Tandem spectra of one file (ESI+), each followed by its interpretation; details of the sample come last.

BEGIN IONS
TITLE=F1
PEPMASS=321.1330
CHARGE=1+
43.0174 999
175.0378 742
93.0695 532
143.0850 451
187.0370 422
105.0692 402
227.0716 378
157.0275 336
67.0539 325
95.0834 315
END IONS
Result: Ion C17H21O6+, likely [M+H]+ of C17H20O6; structure open. RT = 4.0 min.
Peak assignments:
- 175.0378: C10H7O3+
- 143.0850: C11H11+
- 105.0692: C8H9+
- 93.0695: C7H9+
- 67.0539: C5H7+
- 43.0174: C2H3O+

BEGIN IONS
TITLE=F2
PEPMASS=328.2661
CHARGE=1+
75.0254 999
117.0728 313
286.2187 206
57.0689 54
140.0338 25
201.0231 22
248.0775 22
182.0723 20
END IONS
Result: Neutral losses: C3H6 to 286.2187. By mass alone: 57.0689 C4H9+. Tentative formulas, best first: C19H38NOS+, score 0.35. RT = 4.0 min

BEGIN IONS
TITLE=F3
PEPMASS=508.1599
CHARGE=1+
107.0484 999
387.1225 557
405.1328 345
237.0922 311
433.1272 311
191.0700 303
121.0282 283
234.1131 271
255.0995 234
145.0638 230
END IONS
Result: Tentative composition C27H26NO9+. RT = 4.1 min.
Peak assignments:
- 433.1272: C25H21O7+ (C2H5NO2 lost)
- 405.1328: C24H21O6+
- 387.1225: C24H19O5+
- 255.0995: C16H15O3+
- 237.0922: C16H13O2+
- 234.1131: C13H16NO3+
- 191.0700: C11H11O3+
- 145.0638: C10H9O+
- 121.0282: C7H5O2+
- 107.0484: C7H7O+

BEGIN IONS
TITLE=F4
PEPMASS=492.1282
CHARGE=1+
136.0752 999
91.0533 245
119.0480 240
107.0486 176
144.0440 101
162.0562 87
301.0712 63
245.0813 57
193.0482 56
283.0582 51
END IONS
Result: Tentative composition C26H22NO9+. RT = 4.1 min.
Peak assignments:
- 301.0712: C16H13O6+
- 283.0582: C16H11O5+
- 245.0813: C14H13O4+
- 193.0482: C10H9O4+
- 144.0440: C9H6NO+
- 136.0752: C8H10NO+
- 119.0480: C8H7O+
- 107.0486: C7H7O+
- 91.0533: C7H7+

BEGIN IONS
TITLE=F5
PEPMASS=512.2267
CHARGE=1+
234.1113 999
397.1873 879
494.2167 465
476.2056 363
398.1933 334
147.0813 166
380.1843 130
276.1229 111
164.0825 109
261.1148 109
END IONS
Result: Ion C28H34NO8+, likely [M+H]+ of C28H33NO8; structure open. RT = 4.3 min.
Ranked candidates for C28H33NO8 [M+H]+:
- 17% Sorbicillamine B, CC=CC=CC(O)=C1C(O)=C(C)C(=O)C2(C)OC3(O)C(C)(O)C4=NC(C=CC)CC(=O)C4=C(O)C3(C)C12
- 4% CC=CC=CC(=O)C1=C(N)C(C)(O)C2(O)OC3(C)C(=O)C(C)=C(O)C(=C(O)C=CC=CC)C3C2(C)C1=O
- 79% none of these
Peak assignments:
- 494.2167: C28H32NO7+ (H2O lost)
- 476.2056: C28H30NO6+ (2 H2O lost)
- 380.1843: C23H26NO4+
- 276.1229: C15H18NO4+
- 261.1148: C18H15NO+•
- 234.1113: C13H16NO3+
- 164.0825: C10H12O2+•

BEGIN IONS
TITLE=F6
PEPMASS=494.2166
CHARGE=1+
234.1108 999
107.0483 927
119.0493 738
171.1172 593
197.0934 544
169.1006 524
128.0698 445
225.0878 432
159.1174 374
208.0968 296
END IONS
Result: Tentative composition C28H32NO7+. This scan alone may not settle the call. RT = 4.3 min.
Ranked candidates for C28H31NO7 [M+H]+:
- 7% CCOC(=O)C1=C(C)NC2=C(C(=O)CCC2)C1c1cc(C(C)(C)C)c2oc(=O)c(C(=O)OC)cc2c1
- 6% CCOC(=O)C1=C(C)NC2=C(C(=O)CCC2)C1c1cc(C(C)CC)c2oc(=O)c(C(=O)OC)cc2c1
- 87% none of these
Peak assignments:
- 234.1108: C13H16NO3+
- 208.0968: C11H14NO3+
- 171.1172: C13H15+
- 169.1006: C13H13+
- 159.1174: C12H15+
- 128.0698: C6H10NO2+
- 119.0493: C8H7O+
- 107.0483: C7H7O+

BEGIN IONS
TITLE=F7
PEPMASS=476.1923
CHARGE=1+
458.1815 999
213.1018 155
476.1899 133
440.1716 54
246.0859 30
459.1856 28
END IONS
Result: Ion C25H26N5O5+, likely [M+H]+ of C25H25N5O5; structure open. Class: Diazanaphthalenes. RT = 4.3 min.
Ranked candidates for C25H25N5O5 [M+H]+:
- 17% CC1(C)NC2N(C1=O)c1ccccc1C2(O)CC1C(=O)NC(C)(O)c2nc3ccccc3c(=O)n21 (in silico)
- 83% none of these
Peak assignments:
- 476.1899: C25H26N5O5+ (precursor)
- 458.1815: C25H24N5O4+ (H2O lost)
- 440.1716: C25H22N5O3+ (2 H2O lost)
- 213.1018: C13H13N2O+

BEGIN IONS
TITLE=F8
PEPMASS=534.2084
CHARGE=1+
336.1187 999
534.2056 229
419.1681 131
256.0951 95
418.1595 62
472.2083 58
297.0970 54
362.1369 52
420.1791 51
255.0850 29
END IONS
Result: Ion C28H33NNaO8+, likely [M+Na]+ of C28H33NO8; structure open. This scan alone may not settle the call. RT = 4.3 min.
Peak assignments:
- 534.2056: C28H33NNaO8+ (precursor)
- 472.2083: C27H31NNaO5+ (CH2O3 lost)
- 336.1187: C18H19NNaO4+
- 297.0970: C14H17O7+

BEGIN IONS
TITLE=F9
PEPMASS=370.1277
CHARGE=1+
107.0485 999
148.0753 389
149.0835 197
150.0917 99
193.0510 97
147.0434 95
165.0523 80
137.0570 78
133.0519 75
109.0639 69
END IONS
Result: Ion C20H20NO6+, likely [M+H]+ of C20H19NO6; structure open. RT = 4.5 min.
Peak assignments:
- 150.0917: C9H12NO+
- 149.0835: C9H11NO+•
- 148.0753: C9H10NO+
- 147.0434: C9H7O2+
- 109.0639: C7H9O+
- 107.0485: C7H7O+

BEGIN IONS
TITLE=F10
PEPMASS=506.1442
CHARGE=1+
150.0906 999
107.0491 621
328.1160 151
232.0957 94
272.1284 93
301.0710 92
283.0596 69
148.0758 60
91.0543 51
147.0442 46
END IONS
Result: By mass alone: 91.0543 C7H7+. Tentative formulas, best first: C27H24NO9+, score 0.20. RT = 4.5 min

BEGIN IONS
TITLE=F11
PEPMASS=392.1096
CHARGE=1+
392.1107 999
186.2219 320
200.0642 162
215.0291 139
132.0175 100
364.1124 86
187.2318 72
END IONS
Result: The ion is C20H19NNaO6+. This ion alone may not settle the call. RT = 4.5 min

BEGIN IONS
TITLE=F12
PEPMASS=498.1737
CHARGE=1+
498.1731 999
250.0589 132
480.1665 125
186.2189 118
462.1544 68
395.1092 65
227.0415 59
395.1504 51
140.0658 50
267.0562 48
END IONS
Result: Ion C25H25N5NaO5+, likely [M+Na]+ of C25H25N5O5; structure open. This ion alone may not settle the call. RT = 4.7 min.
Peak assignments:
- 498.1731: C25H25N5NaO5+ (precursor)
- 480.1665: C25H23N5NaO4+ (H2O lost)
- 395.1504: C24H19N4O2+
- 395.1092: C21H16N4NaO3+
- 250.0589: C12H9N3NaO2+

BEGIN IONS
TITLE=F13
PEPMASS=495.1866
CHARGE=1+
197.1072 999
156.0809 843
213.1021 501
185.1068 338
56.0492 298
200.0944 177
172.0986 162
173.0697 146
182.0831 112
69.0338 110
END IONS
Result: Ion C25H27N4O7+, likely [M+H]+ of C25H26N4O7; structure open. RT = 4.9 min.
Ranked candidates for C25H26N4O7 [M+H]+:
- 17% CC(O)c1nc2ccccc2c(=O)n1C(CC1(O)c2ccccc2N2C(=O)C(C)(C)N(O)C21)C(=O)O (in silico)
- 83% none of these
Peak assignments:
- 213.1021: C13H13N2O+
- 200.0944: C12H12N2O+•
- 197.1072: C13H13N2+
- 185.1068: C12H13N2+
- 182.0831: C12H10N2+•
- 173.0697: C10H9N2O+
- 172.0986: C11H12N2+•
- 156.0809: C11H10N+
- 69.0338: C4H5O+
- 56.0492: C3H6N+

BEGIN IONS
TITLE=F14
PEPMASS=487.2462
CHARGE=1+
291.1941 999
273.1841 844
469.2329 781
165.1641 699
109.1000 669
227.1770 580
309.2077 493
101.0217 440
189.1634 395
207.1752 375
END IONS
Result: By mass alone: 165.1641 C12H21+. Tentative formulas, best first: C29H36NaO5+, score 0.10. RT = 4.9 min

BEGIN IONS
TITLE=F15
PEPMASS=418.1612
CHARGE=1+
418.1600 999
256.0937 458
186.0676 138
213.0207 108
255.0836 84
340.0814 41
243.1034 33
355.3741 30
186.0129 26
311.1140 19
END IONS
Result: Tentative composition C23H25NNaO5+. This ion alone may not settle the call. RT = 5.0 min.
Peak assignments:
- 418.1600: C23H25NNaO5+ (precursor)
- 256.0937: C13H15NNaO3+
- 186.0676: C12H10O2+•

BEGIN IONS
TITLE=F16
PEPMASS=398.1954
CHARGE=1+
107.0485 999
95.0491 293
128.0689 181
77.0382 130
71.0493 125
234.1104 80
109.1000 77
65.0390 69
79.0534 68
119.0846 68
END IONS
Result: Tentative composition C23H28NO5+. Possibly formed in the source. RT = 5.0 min.
Peak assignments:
- 119.0846: C9H11+
- 109.1000: C8H13+
- 107.0485: C7H7O+
- 95.0491: C6H7O+
- 79.0534: C6H7+
- 77.0382: C6H5+
- 71.0493: C4H7O+
- 65.0390: C5H5+

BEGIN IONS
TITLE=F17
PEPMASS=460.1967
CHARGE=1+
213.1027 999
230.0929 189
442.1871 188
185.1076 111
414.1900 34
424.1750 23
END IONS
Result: Ion C25H26N5O4+, likely [M+H]+ of C25H25N5O4; structure open. RT = 5.1 min.
Ranked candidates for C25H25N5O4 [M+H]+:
- 38% CC1NC(=O)C(CC2(O)c3ccccc3N3C(=O)C(C)(C)NC32)n2c1nc1ccccc1c2=O
- 13% CCC1NC2N(C1=O)c1ccccc1C2(O)CC1C(=O)NC(C)c2nc3ccccc3c(=O)n21 (in silico)
- 49% none of these
Peak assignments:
- 442.1871: C25H24N5O3+ (H2O lost)
- 230.0929: C12H12N3O2+
- 213.1027: C13H13N2O+
- 185.1076: C12H13N2+

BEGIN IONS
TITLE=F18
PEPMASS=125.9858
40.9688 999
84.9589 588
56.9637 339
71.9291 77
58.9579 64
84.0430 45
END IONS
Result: Reads as inorganic or metal-containing ion. RT = 5.1 min

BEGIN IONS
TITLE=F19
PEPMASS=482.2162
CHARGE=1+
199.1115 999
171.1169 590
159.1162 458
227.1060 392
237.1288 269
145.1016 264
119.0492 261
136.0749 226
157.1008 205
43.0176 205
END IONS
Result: Ion C27H32NO7+, likely [M+H]+ of C27H31NO7; structure open. RT = 5.1 min.
Peak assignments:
- 227.1060: C15H15O2+
- 199.1115: C14H15O+
- 171.1169: C13H15+
- 159.1162: C12H15+
- 157.1008: C12H13+
- 145.1016: C11H13+
- 136.0749: C8H10NO+
- 119.0492: C8H7O+
- 43.0176: C2H3O+

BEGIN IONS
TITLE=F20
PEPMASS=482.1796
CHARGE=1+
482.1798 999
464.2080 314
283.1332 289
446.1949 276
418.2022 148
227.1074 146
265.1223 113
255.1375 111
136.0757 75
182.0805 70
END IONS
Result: Ion C25H25N5NaO4+, likely [M+Na]+ of C25H25N5O4; structure open. This ion alone may not settle the call. RT = 5.1 min.
Peak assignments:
- 482.1798: C25H25N5NaO4+ (precursor)
- 283.1332: C18H19O3+
- 265.1223: C18H17O2+
- 255.1375: C17H19O2+
- 227.1074: C15H15O2+
- 182.0805: C9H12NO3+
- 136.0757: C8H10NO+

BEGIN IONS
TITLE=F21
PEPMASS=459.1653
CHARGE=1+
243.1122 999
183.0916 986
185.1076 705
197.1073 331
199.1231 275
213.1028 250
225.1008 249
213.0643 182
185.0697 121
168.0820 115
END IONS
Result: Ion C25H23N4O5+, likely [M+H]+ of C25H22N4O5; structure open. RT = 5.1 min.
Ranked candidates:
- 18% CC(=O)c1nc2ccccc2c(=O)n1C1CC2(OC1=O)c1ccccc1N1C(=O)C(C)(C)NC12 as [M+H]+
- 5% CC(=O)N1C2N(C(=O)C1(C)C)c1ccccc1C21CC(n2cnc3ccccc3c2=O)C(=O)O1 as [M+H]+ (in silico)
- 4% CC(=O)c1nc2ccccc2c(=O)n1C(CC1(O)c2ccccc2N2C(=O)C(C)(C)NC21)C(=O)O as [M+H-H2O]+
- 73% none of these
Peak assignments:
- 243.1122: C14H15N2O2+
- 225.1008: C14H13N2O+
- 213.1028: C13H13N2O+
- 213.0643: C12H9N2O2+
- 199.1231: C13H15N2+
- 197.1073: C13H13N2+
- 185.1076: C12H13N2+
- 185.0697: C11H9N2O+
- 183.0916: C12H11N2+

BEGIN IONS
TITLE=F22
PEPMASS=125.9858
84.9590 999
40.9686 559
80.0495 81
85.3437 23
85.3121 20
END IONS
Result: Reads as inorganic or metal-containing ion. This scan alone may not settle the call. RT = 5.2 min

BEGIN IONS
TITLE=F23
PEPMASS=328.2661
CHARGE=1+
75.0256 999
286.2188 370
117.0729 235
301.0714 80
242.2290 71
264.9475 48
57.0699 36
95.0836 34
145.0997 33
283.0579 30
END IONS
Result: Neutral losses: C3H6 to 286.2188. Tentative formulas, best first: C19H38NOS+, score 0.31. RT = 5.3 min

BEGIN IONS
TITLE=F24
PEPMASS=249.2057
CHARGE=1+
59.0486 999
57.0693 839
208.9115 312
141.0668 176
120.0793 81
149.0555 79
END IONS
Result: Ion C13H29O4+, likely [M+H]+ of C13H28O4; structure open. This scan alone may not settle the call. RT = 5.3 min.
Ranked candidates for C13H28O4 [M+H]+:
- 10% Tri(propylene glycol) butyl ether, CCCCOCC(C)OCC(C)OCC(C)O
- 3% 2-[2-(2-butoxypropoxy)propoxy]propan-1-ol, CCCCOC(C)COC(C)COC(C)CO
- 3% 3-[3-(3-butoxypropoxy)propoxy]propan-1-ol, CCCCOCCCOCCCOCCCO
- 84% none of these
Peak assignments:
- 59.0486: C3H7O+
- 57.0693: C4H9+

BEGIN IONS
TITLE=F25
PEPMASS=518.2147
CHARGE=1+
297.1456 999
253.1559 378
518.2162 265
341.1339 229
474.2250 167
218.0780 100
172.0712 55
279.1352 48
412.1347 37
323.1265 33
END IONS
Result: Tentative composition C28H33NNaO7+. RT = 5.3 min.
Peak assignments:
- 518.2162: C28H33NNaO7+ (precursor)
- 474.2250: C27H33NNaO5+ (CO2 lost)
- 341.1339: C18H22NaO5+
- 297.1456: C17H22NaO3+
- 279.1352: C17H20NaO2+
- 253.1559: C16H22NaO+
- 218.0780: C10H13NNaO3+

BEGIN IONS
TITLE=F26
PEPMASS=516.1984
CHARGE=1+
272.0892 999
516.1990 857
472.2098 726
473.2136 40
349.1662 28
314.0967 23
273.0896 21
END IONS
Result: Ion C28H31NNaO7+, likely [M+Na]+ of C28H31NO7; structure open. RT = 5.4 min.
Peak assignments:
- 516.1990: C28H31NNaO7+ (precursor)
- 472.2098: C27H31NNaO5+ (CO2 lost)
- 272.0892: C13H15NNaO4+

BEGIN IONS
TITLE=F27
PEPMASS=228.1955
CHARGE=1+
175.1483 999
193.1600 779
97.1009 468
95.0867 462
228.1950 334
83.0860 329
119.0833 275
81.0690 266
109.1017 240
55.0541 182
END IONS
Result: Ion C13H26NO2+, likely [M+NH4]+ of C13H22O2; structure open. RT = 5.4 min.
Ranked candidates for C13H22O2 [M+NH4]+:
- 7% 1-oxacyclotetradec-7-en-2-one, O=C1CCCCC=CCCCCCCO1
- 4% 13-methyl-1-oxacyclotridec-10-en-2-one, CC1CC=CCCCCCCCC(=O)O1
- 89% none of these
Peak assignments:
- 228.1950: C13H26NO2+ (precursor)
- 175.1483: C13H19+ (2 H2O + NH3 lost)
- 109.1017: C8H13+
- 97.1009: C7H13+
- 83.0860: C6H11+
- 81.0690: C6H9+
- 55.0541: C4H7+

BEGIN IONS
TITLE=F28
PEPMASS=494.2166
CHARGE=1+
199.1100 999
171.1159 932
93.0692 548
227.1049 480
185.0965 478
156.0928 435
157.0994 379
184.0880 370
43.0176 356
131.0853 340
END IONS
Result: Tentative composition C28H32NO7+. This scan alone may not settle the call. RT = 5.5 min.
Peak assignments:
- 227.1049: C15H15O2+
- 185.0965: C13H13O+
- 184.0880: C13H12O+•
- 171.1159: C13H15+
- 156.0928: C12H12+•
- 131.0853: C10H11+
- 93.0692: C7H9+
- 43.0176: C2H3O+

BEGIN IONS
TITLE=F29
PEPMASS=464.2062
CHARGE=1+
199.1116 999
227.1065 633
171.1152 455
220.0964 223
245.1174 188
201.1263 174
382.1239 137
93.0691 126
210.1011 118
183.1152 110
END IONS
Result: Ion C27H30NO6+, likely [M+H]+ of C27H29NO6; structure open. RT = 5.6 min.
Peak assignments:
- 245.1174: C15H17O3+
- 227.1065: C15H15O2+
- 220.0964: C12H14NO3+
- 201.1263: C14H17O+
- 199.1116: C14H15O+
- 93.0691: C7H9+

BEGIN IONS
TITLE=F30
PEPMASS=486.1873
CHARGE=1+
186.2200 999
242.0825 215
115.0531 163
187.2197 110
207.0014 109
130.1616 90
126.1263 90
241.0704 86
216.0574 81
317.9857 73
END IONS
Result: The ion is C27H29NNaO6+. This ion alone may not settle the call. RT = 5.6 min

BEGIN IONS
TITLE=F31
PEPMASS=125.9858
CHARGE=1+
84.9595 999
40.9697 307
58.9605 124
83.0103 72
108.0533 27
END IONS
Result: Reads as inorganic or metal-containing ion. This scan alone may not settle the call. RT = 5.8 min

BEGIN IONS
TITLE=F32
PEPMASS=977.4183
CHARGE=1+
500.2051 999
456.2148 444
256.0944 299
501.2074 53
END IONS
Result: Tentative composition C56H62N2NaO12+. RT = 5.8 min.
Peak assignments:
- 256.0944: C13H15NNaO3+

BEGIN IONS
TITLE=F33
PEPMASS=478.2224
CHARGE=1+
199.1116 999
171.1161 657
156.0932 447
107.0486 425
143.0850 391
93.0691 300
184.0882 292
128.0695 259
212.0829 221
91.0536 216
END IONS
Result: Tentative composition C28H32NO6+. This scan alone may not settle the call. RT = 5.8 min.
Peak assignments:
- 212.0829: C14H12O2+•
- 199.1116: C14H15O+
- 184.0882: C13H12O+•
- 171.1161: C13H15+
- 156.0932: C12H12+•
- 143.0850: C11H11+
- 128.0695: C6H10NO2+
- 107.0486: C7H7O+
- 93.0691: C7H9+
- 91.0536: C7H7+

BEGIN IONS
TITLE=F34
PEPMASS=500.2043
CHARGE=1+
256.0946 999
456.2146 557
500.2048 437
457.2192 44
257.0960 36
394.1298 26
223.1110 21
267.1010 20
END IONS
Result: Tentative composition C28H31NNaO6+. This ion alone may not settle the call. RT = 5.8 min.
Peak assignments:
- 500.2048: C28H31NNaO6+ (precursor)
- 456.2146: C27H31NNaO4+ (CO2 lost)
- 256.0946: C13H15NNaO3+

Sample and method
Sample origin: Penicillium atrosanguineum
Mass spectrometer: 6545 Q-TOF LC/MS
Preparation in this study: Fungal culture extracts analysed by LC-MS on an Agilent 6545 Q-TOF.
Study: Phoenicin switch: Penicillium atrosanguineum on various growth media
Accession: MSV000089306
